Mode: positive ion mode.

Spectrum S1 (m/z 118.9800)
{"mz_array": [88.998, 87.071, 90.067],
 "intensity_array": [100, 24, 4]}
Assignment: Reads as inorganic or metal-containing ion. This scan alone may not settle the call. Elutes at 721 s.

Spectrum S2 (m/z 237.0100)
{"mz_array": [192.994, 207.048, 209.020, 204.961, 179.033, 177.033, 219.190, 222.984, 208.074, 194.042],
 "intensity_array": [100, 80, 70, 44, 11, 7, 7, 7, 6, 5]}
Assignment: Reads as inorganic or metal-containing ion. This scan alone may not settle the call. Elutes at 721 s.

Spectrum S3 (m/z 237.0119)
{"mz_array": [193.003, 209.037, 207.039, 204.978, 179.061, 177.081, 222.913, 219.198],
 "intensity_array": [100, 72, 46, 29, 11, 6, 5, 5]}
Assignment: Reads as inorganic or metal-containing ion. This scan alone may not settle the call. Elutes at 731 s.

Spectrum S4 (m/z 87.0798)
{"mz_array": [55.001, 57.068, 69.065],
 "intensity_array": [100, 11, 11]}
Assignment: Tentative composition C5H11O+. Much of the strong signal is not assigned to this ion. Elutes at 736 s.

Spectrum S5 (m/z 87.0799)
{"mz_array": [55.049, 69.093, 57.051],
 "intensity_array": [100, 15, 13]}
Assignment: Composition C5H11O+; not identified further. This scan alone may not settle the call. Much of the strong signal is not assigned to this ion. Elutes at 719 s.

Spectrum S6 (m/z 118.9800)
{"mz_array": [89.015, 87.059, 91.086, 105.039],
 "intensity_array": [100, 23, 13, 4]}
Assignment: Reads as inorganic or metal-containing ion. This scan alone may not settle the call. Elutes at 749 s.

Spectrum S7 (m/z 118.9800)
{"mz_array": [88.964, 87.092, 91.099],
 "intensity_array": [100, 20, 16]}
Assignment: Reads as inorganic or metal-containing ion. This scan alone may not settle the call. Elutes at 720 s.

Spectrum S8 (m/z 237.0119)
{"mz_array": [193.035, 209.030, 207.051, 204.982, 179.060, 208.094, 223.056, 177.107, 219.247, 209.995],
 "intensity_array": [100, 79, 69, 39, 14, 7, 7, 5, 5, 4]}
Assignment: Reads as inorganic or metal-containing ion. This scan alone may not settle the call. Elutes at 726 s.

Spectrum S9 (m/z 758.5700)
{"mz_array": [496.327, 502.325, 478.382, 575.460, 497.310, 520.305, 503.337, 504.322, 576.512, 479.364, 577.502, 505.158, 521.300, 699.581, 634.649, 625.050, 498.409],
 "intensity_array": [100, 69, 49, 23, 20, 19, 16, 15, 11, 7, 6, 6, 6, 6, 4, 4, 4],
 "label": ["", "C26H49NO6P+", "", "", "", "C25H47NO8P+", "", "", "", "C29H52O3P+", "", "", "", "", "", "", "C29H57NO3P+"]}
Assignment: Tentative composition C42H81NO8P+. This scan alone may not settle the call. Elutes at 720 s.

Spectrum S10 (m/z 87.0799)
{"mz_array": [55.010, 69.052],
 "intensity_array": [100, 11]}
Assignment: Tentative composition C5H11O+. This scan alone may not settle the call. Much of the strong signal is not assigned to this ion. Elutes at 728 s.

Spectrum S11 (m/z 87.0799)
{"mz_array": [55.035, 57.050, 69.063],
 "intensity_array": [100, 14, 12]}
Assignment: Tentative composition C5H11O+. This scan alone may not settle the call. Much of the strong signal is not assigned to this ion. Elutes at 725 s.

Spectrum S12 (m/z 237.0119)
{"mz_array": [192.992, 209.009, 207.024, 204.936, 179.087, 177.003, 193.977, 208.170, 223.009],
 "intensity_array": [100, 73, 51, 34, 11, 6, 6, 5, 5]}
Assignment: Reads as inorganic or metal-containing ion. This scan alone may not settle the call. Elutes at 728 s.

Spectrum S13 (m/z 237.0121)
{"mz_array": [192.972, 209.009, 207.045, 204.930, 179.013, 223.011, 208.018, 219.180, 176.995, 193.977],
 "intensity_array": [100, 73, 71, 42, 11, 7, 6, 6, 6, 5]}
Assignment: Reads as inorganic or metal-containing ion. This scan alone may not settle the call. Elutes at 723 s.

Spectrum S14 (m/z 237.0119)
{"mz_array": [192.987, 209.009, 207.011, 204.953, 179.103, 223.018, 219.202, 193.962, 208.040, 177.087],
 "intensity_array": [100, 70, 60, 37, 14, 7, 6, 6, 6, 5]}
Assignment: Reads as inorganic or metal-containing ion. This scan alone may not settle the call. Elutes at 725 s.

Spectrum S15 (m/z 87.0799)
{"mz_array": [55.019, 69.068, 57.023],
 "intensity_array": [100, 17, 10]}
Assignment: Tentative composition C5H11O+. This scan alone may not settle the call. Much of the strong signal is not assigned to this ion. Elutes at 723 s.

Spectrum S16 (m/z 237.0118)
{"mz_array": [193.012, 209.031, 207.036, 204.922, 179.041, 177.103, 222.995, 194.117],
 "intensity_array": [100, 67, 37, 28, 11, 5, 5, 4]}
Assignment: Reads as inorganic or metal-containing ion. This scan alone may not settle the call. Elutes at 736 s.

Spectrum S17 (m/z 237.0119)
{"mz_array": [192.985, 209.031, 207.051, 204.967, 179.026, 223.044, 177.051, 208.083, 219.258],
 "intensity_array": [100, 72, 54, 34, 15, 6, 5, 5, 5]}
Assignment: Reads as inorganic or metal-containing ion. This scan alone may not settle the call. Elutes at 727 s.

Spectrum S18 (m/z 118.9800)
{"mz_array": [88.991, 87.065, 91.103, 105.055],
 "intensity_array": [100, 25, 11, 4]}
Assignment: Reads as inorganic or metal-containing ion. This scan alone may not settle the call. Elutes at 722 s.

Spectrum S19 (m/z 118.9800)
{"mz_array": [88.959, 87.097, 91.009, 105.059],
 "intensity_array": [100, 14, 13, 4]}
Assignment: Reads as inorganic or metal-containing ion. This scan alone may not settle the call. Elutes at 748 s.

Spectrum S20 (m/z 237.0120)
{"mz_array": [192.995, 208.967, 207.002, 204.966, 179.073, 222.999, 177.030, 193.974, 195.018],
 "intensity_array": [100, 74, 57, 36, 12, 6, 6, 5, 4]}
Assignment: Reads as inorganic or metal-containing ion. This scan alone may not settle the call. Elutes at 729 s.

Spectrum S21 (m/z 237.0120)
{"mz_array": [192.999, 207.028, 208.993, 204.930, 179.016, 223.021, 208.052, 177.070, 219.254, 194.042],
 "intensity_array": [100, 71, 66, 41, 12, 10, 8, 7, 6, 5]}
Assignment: Reads as inorganic or metal-containing ion. This scan alone may not settle the call. Elutes at 722 s.

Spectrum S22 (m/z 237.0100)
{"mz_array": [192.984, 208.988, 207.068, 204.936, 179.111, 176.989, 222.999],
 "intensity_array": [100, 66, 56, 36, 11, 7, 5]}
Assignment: Reads as inorganic or metal-containing ion. This scan alone may not settle the call. Elutes at 730 s.

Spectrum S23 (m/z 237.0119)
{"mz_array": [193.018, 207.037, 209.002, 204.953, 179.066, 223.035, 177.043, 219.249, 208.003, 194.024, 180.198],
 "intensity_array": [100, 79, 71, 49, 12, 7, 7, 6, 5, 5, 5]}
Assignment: Reads as inorganic or metal-containing ion. This scan alone may not settle the call. Elutes at 719 s.

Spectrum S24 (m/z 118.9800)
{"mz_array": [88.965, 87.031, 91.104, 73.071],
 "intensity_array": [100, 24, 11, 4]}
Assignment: Reads as inorganic or metal-containing ion. This scan alone may not settle the call. Elutes at 750 s.

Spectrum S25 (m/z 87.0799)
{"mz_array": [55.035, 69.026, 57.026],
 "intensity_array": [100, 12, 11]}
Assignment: Tentative composition C5H11O+. This scan alone may not settle the call. Much of the strong signal is not assigned to this ion. Elutes at 727 s.

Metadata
Organism or sample type: Homo sapiens
Instrument: LTQ Orbitrap Velos (Thermo Scientific)
Study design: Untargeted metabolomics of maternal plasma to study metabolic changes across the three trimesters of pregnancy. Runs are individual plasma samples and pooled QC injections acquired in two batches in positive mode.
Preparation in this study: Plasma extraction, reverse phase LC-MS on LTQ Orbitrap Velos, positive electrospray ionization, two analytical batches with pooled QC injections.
Material: maternal plasma
Project: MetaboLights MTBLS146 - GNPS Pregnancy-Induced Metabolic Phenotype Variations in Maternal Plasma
